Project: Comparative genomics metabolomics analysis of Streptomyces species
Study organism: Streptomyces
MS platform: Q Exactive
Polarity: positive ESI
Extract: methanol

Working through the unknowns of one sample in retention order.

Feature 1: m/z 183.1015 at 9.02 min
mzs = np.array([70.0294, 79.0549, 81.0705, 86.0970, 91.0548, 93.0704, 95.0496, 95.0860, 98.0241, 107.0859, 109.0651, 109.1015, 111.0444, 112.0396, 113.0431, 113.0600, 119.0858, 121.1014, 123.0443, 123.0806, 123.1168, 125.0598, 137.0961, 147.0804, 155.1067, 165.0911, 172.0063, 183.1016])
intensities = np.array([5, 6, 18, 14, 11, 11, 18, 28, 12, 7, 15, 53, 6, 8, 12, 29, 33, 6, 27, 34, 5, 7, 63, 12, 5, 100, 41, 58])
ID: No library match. No formula scored well. Precursor loses H2O to 165.0911, CH2O2 to 137.0961, C2H4O2 to 123.0806, C2H2O3 to 109.1015. Small ions: 155.1067 C9H15O2+, 137.0961 C9H13O+, 125.0598 C7H9O2+, 123.1168 C9H15+, 123.0806 C8H11O+, 123.0443 C7H7O2+, 121.1014 C9H13+, 119.0858 C9H11+, 113.0600 C6H9O2+, 112.0396 C5H6NO2+, 111.0444 C6H7O2+, 109.1015 C8H13+, 109.0651 C7H9O+, 107.0859 C8H11+, 95.0860 C7H11+, 95.0496 C6H7O+, 93.0704 C7H9+, 91.0548 C7H7+, 81.0705 C6H9+, 79.0549 C6H7+.

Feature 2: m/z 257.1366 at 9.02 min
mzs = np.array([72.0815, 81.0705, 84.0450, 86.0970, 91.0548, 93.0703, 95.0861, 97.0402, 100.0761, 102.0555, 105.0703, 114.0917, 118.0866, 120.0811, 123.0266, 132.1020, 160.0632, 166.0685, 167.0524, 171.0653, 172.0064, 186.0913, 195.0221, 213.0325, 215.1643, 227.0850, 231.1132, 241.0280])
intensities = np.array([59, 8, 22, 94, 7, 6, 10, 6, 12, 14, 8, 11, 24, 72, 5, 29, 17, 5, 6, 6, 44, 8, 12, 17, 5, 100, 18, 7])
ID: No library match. No formula scored well. Small ions: 132.1020 C6H14NO2+, 120.0811 C8H10N+, 118.0866 C5H12NO2+, 114.0917 C6H12NO+, 105.0703 C8H9+, 100.0761 C5H10NO+, 97.0402 C4H5N2O+, 95.0861 C7H11+, 93.0703 C7H9+, 91.0548 C7H7+, 86.0970 C5H12N+, 84.0450 C4H6NO+, 81.0705 C6H9+. Commonly read as 120.0811 (phenylalanine immonium), 86.0970 (leucine or isoleucine immonium), 84.0450 (glutamate or glutamine fragment), though other structures fit.

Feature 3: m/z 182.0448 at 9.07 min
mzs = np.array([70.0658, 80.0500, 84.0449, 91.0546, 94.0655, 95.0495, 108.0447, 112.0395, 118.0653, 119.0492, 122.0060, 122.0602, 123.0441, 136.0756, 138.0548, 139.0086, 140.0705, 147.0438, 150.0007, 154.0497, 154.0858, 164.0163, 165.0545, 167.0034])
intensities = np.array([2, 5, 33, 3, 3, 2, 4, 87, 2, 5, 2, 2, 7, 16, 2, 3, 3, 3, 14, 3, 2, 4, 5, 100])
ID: Tentative composition C8H8NO4+. A better scan would help confirm this.

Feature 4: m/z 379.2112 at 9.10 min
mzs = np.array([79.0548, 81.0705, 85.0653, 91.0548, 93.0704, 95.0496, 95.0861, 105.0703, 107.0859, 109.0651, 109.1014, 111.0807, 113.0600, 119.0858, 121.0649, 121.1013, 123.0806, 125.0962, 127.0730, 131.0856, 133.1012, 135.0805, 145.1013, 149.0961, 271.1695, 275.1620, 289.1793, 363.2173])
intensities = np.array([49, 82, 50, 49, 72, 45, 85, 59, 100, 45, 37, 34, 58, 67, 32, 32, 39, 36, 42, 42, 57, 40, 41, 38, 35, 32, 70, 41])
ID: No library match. No formula scored well. Small ions: 149.0961 C10H13O+, 145.1013 C11H13+, 135.0805 C9H11O+, 133.1012 C10H13+, 131.0856 C10H11+, 125.0962 C8H13O+, 123.0806 C8H11O+, 121.1013 C9H13+, 121.0649 C8H9O+, 119.0858 C9H11+, 113.0600 C6H9O2+, 111.0807 C7H11O+, 109.1014 C8H13+, 109.0651 C7H9O+, 107.0859 C8H11+, 105.0703 C8H9+, 95.0861 C7H11+, 95.0496 C6H7O+, 93.0704 C7H9+, 91.0548 C7H7+, 85.0653 C5H9O+, 81.0705 C6H9+, 79.0548 C6H7+. Commonly read as 91.0548 (benzyl or tropylium), though other structures fit.

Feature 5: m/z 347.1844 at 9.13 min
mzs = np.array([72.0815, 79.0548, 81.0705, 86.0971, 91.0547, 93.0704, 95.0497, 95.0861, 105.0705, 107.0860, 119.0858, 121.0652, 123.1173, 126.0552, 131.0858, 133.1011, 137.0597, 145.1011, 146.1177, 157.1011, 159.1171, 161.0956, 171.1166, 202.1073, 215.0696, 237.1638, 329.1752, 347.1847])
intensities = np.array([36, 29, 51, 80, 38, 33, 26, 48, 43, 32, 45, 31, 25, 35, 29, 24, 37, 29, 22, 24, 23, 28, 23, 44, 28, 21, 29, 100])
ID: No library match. No formula scored well. Precursor loses H2O to 329.1752. Small ions: 171.1166 C13H15+, 159.1171 C12H15+, 157.1011 C12H13+, 146.1177 C7H16NO2+, 145.1011 C11H13+, 133.1011 C10H13+, 131.0858 C10H11+, 126.0552 C6H8NO2+, 123.1173 C9H15+, 121.0652 C8H9O+, 119.0858 C9H11+, 107.0860 C8H11+, 105.0705 C8H9+, 95.0861 C7H11+, 95.0497 C6H7O+, 93.0704 C7H9+, 91.0547 C7H7+, 86.0971 C5H12N+, 81.0705 C6H9+, 79.0548 C6H7+, 72.0815 C4H10N+. Commonly read as 91.0547 (benzyl or tropylium), 86.0971 (leucine or isoleucine immonium), though other structures fit.

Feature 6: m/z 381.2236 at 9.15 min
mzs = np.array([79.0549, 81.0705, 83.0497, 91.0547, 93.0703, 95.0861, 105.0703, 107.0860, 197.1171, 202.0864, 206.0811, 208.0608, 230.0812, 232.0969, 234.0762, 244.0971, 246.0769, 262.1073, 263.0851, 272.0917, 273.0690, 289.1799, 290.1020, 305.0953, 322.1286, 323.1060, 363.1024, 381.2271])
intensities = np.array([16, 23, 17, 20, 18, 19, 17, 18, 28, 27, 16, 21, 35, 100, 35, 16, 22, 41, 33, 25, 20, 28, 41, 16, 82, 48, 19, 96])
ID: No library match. No formula scored well. Small ions: 107.0860 C8H11+, 105.0703 C8H9+, 95.0861 C7H11+, 93.0703 C7H9+, 91.0547 C7H7+, 83.0497 C5H7O+, 81.0705 C6H9+, 79.0549 C6H7+. Commonly read as 91.0547 (benzyl or tropylium), though other structures fit.

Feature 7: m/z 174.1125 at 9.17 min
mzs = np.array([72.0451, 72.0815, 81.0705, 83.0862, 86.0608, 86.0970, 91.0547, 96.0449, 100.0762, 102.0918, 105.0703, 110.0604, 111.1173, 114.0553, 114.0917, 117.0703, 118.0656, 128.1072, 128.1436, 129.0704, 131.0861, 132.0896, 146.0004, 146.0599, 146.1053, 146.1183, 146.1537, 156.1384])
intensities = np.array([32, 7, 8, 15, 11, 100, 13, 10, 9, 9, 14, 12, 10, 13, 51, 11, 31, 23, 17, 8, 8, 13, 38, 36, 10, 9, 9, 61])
ann = ["C3H6NO+ loss of C5H10O2", "C4H10N+ loss of C4H6O3", "C6H9+ loss of C2H7NO3", "C6H11+ loss of C2H5NO3", "C4H8NO+ loss of C4H8O2", "C5H12N+ loss of C3H4O3", "C7H7+ loss of CH9NO3", "C5H6NO+ loss of C3H10O2", "C5H10NO+ loss of C3H6O2", "C5H12NO+ loss of C3H4O2", "", "C6H8NO+ loss of C2H8O2", "", "C5H8NO2+ loss of C3H8O", "C6H12NO+ loss of C2H4O2", "", "", "C7H14NO+ loss of CH2O2", "", "", "", "", "", "", "", "C7H16NO2+ loss of CO", "", ""]
ID: Ion C8H16NO3+, likely [M+H]+ of C8H15NO3; structure open. Class: Carboxylic acids and derivatives. (p = 0.81).
Possible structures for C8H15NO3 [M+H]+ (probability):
0.08 N-acetyl-l-leucine, CC(=O)NC(CC(C)C)C(=O)O
0.06 N-acetyl-d-norleucine, CCCCC(NC(C)=O)C(=O)O
0.04 N-Acetyl-allo-isoleucine, CCC(C)C(NC(C)=O)C(=O)O
0.82 not listed

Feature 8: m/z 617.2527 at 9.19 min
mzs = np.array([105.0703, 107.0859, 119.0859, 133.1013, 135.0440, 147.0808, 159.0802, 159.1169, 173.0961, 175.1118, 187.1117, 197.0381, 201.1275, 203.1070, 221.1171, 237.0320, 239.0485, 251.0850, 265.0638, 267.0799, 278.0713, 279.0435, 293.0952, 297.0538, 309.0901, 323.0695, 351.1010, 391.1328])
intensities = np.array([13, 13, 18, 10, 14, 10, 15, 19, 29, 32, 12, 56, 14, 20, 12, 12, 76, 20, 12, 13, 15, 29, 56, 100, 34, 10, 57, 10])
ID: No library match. No formula scored well. Small ions: 159.1169 C12H15+, 133.1013 C10H13+, 119.0859 C9H11+, 107.0859 C8H11+, 105.0703 C8H9+.

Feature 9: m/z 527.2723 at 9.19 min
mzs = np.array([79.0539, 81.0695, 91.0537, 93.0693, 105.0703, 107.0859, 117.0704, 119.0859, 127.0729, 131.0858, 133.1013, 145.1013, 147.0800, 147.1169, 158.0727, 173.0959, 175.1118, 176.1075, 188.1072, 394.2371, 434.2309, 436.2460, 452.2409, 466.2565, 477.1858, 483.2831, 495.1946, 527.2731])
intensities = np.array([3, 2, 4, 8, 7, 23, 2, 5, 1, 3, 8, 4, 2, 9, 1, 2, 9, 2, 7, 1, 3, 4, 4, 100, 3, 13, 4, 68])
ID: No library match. Tentative formulas, best first: C27H40N2NaO7+ 0.11. Precursor loses CO2 to 483.2831. Small ions: 147.1169 C11H15+, 133.1013 C10H13+, 119.0859 C9H11+, 107.0859 C8H11+, 105.0703 C8H9+.

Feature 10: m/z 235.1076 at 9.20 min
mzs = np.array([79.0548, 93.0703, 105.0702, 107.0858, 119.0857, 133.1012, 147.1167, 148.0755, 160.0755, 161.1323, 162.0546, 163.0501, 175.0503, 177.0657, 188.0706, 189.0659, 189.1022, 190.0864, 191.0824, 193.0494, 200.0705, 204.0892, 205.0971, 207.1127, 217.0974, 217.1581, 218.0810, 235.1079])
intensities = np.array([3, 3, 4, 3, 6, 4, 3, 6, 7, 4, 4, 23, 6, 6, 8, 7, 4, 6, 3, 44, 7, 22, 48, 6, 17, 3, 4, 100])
ann = ["C6H7+ loss of C6H8N2O3", "C7H9+ loss of C5H6N2O3", "C8H9+ loss of C4H6N2O3", "C8H11+ loss of C4H4N2O3", "C9H11+ loss of C3H4N2O3", "C10H13+ loss of C2H2N2O3", "C11H15+ loss of CN2O3", "C9H10NO+ loss of C3H5NO2", "C10H10NO+ loss of C2H5NO2", "", "C9H8NO2+ loss of C3H7NO", "C8H7N2O2+ loss of C4H8O", "C9H7N2O2+ loss of C3H8O", "C9H9N2O2+ loss of C3H6O", "C11H10NO2+ loss of CH5NO", "C10H9N2O2+ loss of C2H6O", "C11H13N2O+ loss of CH2O2", "C11H12NO2+ loss of CH3NO", "C10H11N2O2+ loss of C2H4O", "", "C12H10NO2+ loss of H2O + NH3", "C11H12N2O2+•", "C11H13N2O2+ loss of CH2O", "C11H15N2O2+ loss of CO", "C12H13N2O2+ loss of H2O", "", "C12H12NO3+ loss of NH3", "precursor"]
ID: Ion C12H15N2O3+, likely [M+H]+ of C12H14N2O3; structure open. (p = 0.81)

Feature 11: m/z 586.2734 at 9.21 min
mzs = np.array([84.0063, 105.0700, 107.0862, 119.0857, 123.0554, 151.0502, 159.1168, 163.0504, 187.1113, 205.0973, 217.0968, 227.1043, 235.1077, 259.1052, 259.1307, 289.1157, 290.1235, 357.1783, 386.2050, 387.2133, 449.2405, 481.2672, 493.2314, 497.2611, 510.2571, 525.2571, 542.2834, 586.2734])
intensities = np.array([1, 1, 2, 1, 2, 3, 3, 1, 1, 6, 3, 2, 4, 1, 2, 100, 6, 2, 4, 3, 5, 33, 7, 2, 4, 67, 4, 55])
ann = ["", "", "", "", "", "", "", "", "", "C11H13N2O2+", "", "", "", "", "", "C10H17N4O6+", "C12H20NO7+", "", "C16H28N5O6+", "", "", "C23H37N4O7+ loss of C2H3NO4", "C23H33N4O8+ loss of C2H7NO3", "", "C23H36N5O8+ loss of C2H4O3", "C24H37N4O9+ loss of CH3NO2", "", "precursor"]
ID: Ion C25H40N5O11+, likely [M+H]+ of C25H39N5O11; structure open. A better scan would help confirm this. (p = 0.85)

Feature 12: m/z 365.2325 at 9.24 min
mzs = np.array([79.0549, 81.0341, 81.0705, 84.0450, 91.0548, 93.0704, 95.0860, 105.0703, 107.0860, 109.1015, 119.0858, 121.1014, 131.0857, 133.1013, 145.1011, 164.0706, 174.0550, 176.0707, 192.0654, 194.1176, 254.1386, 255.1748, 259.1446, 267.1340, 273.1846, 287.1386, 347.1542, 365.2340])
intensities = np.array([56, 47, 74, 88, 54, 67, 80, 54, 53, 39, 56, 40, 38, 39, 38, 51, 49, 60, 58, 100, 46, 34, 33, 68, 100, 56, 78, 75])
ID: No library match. No formula scored well. Small ions: 145.1011 C11H13+, 133.1013 C10H13+, 131.0857 C10H11+, 121.1014 C9H13+, 119.0858 C9H11+, 109.1015 C8H13+, 107.0860 C8H11+, 105.0703 C8H9+, 95.0860 C7H11+, 93.0704 C7H9+, 91.0548 C7H7+, 84.0450 C4H6NO+, 81.0705 C6H9+, 81.0341 C5H5O+, 79.0549 C6H7+. Commonly read as 91.0548 (benzyl or tropylium), 84.0450 (glutamate or glutamine fragment), though other structures fit.

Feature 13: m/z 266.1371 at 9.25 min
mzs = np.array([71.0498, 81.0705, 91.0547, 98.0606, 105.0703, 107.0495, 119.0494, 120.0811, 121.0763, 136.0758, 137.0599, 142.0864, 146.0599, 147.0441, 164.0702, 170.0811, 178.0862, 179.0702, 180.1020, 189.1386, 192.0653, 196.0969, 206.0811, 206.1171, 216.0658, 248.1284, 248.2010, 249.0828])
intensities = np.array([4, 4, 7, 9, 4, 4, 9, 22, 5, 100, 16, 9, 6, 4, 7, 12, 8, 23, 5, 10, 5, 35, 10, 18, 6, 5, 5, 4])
ann = ["", "", "C7H7+ loss of C5H14NNaO4", "C5H8NO+ loss of C7H13NaO3", "", "", "C8H7O+ loss of C4H14NNaO3", "C8H10N+ loss of C4H11NaO4", "", "C8H10NO+ loss of C4H11NaO3", "C8H9O2+ loss of C4H12NNaO2", "C7H12NO2+ loss of C5H9NaO2", "C9H8NO+ loss of C3H13NaO3", "C9H7O2+ loss of C3H14NNaO2", "C9H10NO2+ loss of C3H11NaO2", "C8H12NO3+ loss of C4H9NaO", "C10H12NO2+ loss of C2H9NaO2", "C10H11O3+ loss of C2H10NNaO", "C10H14NO2+ loss of C2H7NaO2", "", "", "C10H14NO3+ loss of C2H7NaO", "", "C12H16NO2+ loss of H5NaO2", "", "", "", ""]
ID: Ion C12H21NNaO4+, likely [M+Na]+ of C12H21NO4; structure open. A better scan would help confirm this. (p = 0.71)

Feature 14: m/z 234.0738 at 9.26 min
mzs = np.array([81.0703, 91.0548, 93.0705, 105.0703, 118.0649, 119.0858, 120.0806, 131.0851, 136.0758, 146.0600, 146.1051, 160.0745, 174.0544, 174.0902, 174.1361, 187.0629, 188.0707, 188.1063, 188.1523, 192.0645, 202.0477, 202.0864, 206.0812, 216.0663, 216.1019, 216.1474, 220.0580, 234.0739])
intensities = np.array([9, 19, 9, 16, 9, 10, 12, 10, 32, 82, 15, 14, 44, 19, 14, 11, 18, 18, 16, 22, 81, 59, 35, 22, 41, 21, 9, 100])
ann = ["C6H9+ loss of C4H4NNaO4", "C7H7+ loss of C3H6NNaO4", "C7H9+ loss of C3H4NNaO4", "C8H9+ loss of C2H4NNaO4", "C8H8N+ loss of C2H5NaO4", "C9H11+ loss of CH2NNaO4", "C8H10N+ loss of C2H3NaO4", "", "C8H10NO+ loss of C2H3NaO3", "C9H8NO+ loss of CH5NaO3", "", "C8H11NNaO+ loss of C2H2O3", "C10H8NO2+ loss of H5NaO2", "", "", "", "", "", "", "C8H11NNaO3+ loss of C2H2O", "C9H9NNaO3+ loss of CH4O", "", "", "", "", "", "C9H11NNaO4+ loss of CH2", "precursor"]
ID: Tentative composition C10H13NNaO4+. (p = 0.57)

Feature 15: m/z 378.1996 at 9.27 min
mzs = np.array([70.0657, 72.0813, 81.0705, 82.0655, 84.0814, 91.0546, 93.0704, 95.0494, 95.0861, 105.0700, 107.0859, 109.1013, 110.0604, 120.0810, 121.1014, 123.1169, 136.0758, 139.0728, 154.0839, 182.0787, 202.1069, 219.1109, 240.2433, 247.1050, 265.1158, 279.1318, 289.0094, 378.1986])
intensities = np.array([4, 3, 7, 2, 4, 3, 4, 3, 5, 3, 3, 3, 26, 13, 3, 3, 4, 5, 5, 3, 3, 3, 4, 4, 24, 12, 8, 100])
ann = ["C4H8N+", "C4H10N+", "C6H9+", "C5H8N+", "C5H10N+", "C7H7+", "C7H9+", "C6H7O+", "C7H11+", "C8H9+", "C8H11+", "C8H13+", "C6H8NO+", "C8H10N+", "C9H13+", "C9H15+", "C8H10NO+", "C6H12NaO2+", "C6H13NNaO2+", "C7H13NNaO3+ loss of C10H16N2O2", "C9H16NO4+ loss of C8H13N2NaO", "C10H16N2NaO2+ loss of C7H13NO3", "", "C11H16N2NaO3+ loss of C6H13NO2", "C11H18N2NaO4+ loss of C6H11NO", "C12H20N2NaO4+ loss of C5H9NO", "", "precursor"]
ID: Tentative composition C17H29N3NaO5+. (p = 0.59)

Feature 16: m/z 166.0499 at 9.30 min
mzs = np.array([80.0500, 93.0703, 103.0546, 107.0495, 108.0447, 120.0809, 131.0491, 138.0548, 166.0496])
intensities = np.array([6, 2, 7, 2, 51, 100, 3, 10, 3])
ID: Ion C8H8NO3+, likely [M+H]+ of C8H7NO3; structure open. Much of the strong signal is not assigned to this ion.

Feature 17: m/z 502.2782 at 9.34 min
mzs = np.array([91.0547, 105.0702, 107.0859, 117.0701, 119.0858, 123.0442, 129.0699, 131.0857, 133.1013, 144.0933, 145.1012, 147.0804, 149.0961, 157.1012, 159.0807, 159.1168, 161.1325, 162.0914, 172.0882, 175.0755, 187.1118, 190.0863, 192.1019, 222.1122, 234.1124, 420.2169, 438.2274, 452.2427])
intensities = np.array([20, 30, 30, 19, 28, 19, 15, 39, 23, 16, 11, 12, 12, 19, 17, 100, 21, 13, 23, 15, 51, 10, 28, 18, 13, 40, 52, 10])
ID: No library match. Tentative formulas, best first: C28H40NO7+ 0.16. Small ions: 161.1325 C12H17+, 159.1168 C12H15+, 157.1012 C12H13+, 149.0961 C10H13O+, 147.0804 C10H11O+, 145.1012 C11H13+, 133.1013 C10H13+, 131.0857 C10H11+, 129.0699 C10H9+, 123.0442 C7H7O2+, 119.0858 C9H11+, 117.0701 C9H9+, 107.0859 C8H11+, 105.0702 C8H9+, 91.0547 C7H7+. Commonly read as 91.0547 (benzyl or tropylium), though other structures fit.

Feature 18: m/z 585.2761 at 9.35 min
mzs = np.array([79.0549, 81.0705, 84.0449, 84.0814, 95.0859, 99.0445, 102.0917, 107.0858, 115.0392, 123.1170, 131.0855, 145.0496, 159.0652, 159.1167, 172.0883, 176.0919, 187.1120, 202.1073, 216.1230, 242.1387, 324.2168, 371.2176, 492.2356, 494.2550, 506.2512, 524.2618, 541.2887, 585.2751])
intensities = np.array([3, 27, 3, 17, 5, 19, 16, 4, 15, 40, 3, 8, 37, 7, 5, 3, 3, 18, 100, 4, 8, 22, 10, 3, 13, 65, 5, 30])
ann = ["", "C6H9+", "", "C5H10N+", "C7H11+", "C5H7O2+", "C5H12NO+", "C8H11+", "C5H7O3+", "C9H15+", "", "C6H9O4+", "C7H11O4+", "C12H15+", "", "", "", "C9H16NO4+", "C10H18NO4+", "C12H20NO4+", "C18H30NO4+", "C18H31N2O6+", "C27H35NNaO6+ loss of C2H7NO3", "", "C28H37NNaO6+ loss of CH5NO3", "C28H39NNaO7+ loss of CH3NO2", "C28H42N2NaO7+ loss of CO2", "precursor"]
ID: Tentative composition C29H42N2NaO9+. A better scan would help confirm this. (p = 0.71)

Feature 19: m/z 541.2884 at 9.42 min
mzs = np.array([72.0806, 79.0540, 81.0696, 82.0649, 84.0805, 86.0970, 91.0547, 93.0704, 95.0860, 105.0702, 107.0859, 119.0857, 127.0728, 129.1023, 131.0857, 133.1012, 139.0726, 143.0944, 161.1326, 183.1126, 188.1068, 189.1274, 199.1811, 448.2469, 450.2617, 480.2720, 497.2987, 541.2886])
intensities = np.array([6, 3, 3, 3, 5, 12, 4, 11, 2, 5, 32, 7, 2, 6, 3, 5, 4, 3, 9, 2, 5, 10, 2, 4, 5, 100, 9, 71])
ann = ["C4H10N+", "", "", "", "C5H10N+", "C5H12N+", "", "C7H9+", "", "C8H9+", "C8H11+", "C9H11+", "", "C6H13N2O+", "", "C10H13+", "", "", "C12H17+", "", "C12H14NO+", "C13H17O+", "", "", "C26H37NNaO4+ loss of C2H5NO3", "C27H39NNaO5+ loss of CH3NO2", "C27H42N2NaO5+ loss of CO2", "precursor"]
ID: Tentatively COC1CCC=C(C)C(=O)Nc2ccc(O)c(c2)CC(C)CC(OC)C(O)C(C)C=C(C)C1OC(N)=O or a related isomer (C28H42N2O7, [M+Na]+). (p = 0.51)
